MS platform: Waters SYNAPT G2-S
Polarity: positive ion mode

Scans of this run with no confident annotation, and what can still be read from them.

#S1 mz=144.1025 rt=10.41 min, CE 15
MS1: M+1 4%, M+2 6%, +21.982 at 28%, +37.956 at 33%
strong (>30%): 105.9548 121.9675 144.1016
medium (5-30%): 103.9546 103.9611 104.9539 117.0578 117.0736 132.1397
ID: Composition C7H14NO2+; not identified further. This scan alone may not settle the call. Some main peaks are unassigned, so the spectrum may be mixed.

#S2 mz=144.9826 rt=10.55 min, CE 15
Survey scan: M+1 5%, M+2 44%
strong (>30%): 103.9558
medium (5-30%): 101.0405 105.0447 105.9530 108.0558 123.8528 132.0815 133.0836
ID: Ion formula probably C5H2N2NaS+. This scan alone may not settle the call. Some main peaks are unassigned, so the spectrum may be mixed.

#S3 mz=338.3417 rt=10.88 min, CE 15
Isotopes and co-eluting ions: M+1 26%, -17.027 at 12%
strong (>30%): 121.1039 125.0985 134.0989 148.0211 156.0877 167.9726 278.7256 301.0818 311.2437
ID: Ion formula probably C22H44NO+. This scan alone may not settle the call. Some main peaks are unassigned, so the spectrum may be mixed.

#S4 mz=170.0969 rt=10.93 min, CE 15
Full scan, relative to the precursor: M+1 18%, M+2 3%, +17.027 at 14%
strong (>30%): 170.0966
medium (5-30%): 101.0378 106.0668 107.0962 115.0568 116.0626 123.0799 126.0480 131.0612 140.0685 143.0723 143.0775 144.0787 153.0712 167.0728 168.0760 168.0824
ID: Ion formula probably C12H12N+.

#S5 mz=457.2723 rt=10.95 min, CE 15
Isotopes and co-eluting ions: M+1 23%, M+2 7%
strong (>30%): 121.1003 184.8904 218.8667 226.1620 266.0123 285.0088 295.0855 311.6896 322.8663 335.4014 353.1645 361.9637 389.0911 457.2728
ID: Ion formula probably C26H42KO4+. Another ion of the same compound would help confirm this. Some main peaks are unassigned, so the spectrum may be mixed.

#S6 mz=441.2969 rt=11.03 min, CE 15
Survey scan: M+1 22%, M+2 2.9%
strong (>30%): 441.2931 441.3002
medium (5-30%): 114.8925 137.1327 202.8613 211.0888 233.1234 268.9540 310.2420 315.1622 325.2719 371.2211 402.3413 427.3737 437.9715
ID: Ion formula probably C26H42NaO4+. Another ion of the same compound would help confirm this.

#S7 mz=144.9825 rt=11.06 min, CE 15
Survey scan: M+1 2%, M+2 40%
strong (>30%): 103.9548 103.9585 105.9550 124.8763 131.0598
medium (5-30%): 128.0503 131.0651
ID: Ion formula probably C5H2N2NaS+. This scan alone may not settle the call. Some main peaks are unassigned, so the spectrum may be mixed.

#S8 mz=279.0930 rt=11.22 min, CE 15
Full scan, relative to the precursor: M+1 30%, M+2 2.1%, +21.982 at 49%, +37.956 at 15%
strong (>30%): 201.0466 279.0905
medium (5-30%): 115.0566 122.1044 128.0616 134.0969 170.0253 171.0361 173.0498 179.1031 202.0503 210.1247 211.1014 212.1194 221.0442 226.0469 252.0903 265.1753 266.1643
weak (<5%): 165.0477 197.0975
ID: Precursor loses C6H6 to 201.0466. Fragments with one fitting formula: 134.0969 C9H12N+.

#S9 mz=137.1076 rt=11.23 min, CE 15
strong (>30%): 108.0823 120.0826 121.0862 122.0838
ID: Ion C8H13N2+, likely [M+H]+ of C8H12N2; structure open. The spectrum may be mixed.
Assigned peaks: 108.0823 C7H10N+ (loss of CH3N)
Chance of each structure for C8H12N2 [M+H]+: 2,5-dimethyl-p-phenylenediamine, Cc1cc(N)c(C)cc1N, p=9%; Cc1cc(N)c(N)cc1C, p=7%; 2-ethylazepin-1-amine, CCC1=CC=CC=CN1N, p=6%; something else, p=78%

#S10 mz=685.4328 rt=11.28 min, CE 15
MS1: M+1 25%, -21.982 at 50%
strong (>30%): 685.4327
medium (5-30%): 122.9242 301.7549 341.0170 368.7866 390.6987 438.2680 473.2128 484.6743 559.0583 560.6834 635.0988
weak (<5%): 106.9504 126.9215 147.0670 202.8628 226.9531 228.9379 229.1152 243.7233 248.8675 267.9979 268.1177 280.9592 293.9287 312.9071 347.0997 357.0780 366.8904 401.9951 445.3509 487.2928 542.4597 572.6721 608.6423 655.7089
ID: Ion formula probably C42H63NaO4P+. Another ion of the same compound would help confirm this.

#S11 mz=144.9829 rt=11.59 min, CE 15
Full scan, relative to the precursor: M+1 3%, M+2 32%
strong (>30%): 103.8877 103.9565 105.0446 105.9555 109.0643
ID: Ion formula probably C5H2N2NaS+. This scan alone may not settle the call. Some main peaks are unassigned, so the spectrum may be mixed.

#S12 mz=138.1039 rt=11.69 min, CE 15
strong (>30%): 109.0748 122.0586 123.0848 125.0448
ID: Ion formula probably C7H12N3+. This scan alone may not settle the call. Some main peaks are unassigned, so the spectrum may be mixed. The spectrum may be mixed.

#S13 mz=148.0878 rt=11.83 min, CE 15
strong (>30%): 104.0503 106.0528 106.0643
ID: Ion formula probably C8H10N3+. This scan alone may not settle the call. The spectrum may be mixed.
Assigned peaks: 104.0503 C7H6N+ (loss of CH4N2); 106.0643 C7H8N+ (loss of CH2N2)

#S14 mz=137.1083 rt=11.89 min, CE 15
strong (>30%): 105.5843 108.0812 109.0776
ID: Composition C8H13N2+; not identified further. This scan alone may not settle the call. Some main peaks are unassigned, so the spectrum may be mixed. The spectrum may be mixed.

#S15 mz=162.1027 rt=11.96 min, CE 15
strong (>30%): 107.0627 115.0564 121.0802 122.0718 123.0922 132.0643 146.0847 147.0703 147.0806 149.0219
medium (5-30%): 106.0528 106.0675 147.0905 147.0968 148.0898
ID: Ion formula probably C9H12N3+. This scan alone may not settle the call. Some main peaks are unassigned, so the spectrum may be mixed. The spectrum may be mixed.

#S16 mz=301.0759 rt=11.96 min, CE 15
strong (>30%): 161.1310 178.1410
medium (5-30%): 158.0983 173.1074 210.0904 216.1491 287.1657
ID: Ion formula probably C18H15NaOP+. Another ion of the same compound would help confirm this. Some main peaks are unassigned, so the spectrum may be mixed. The spectrum may be mixed.
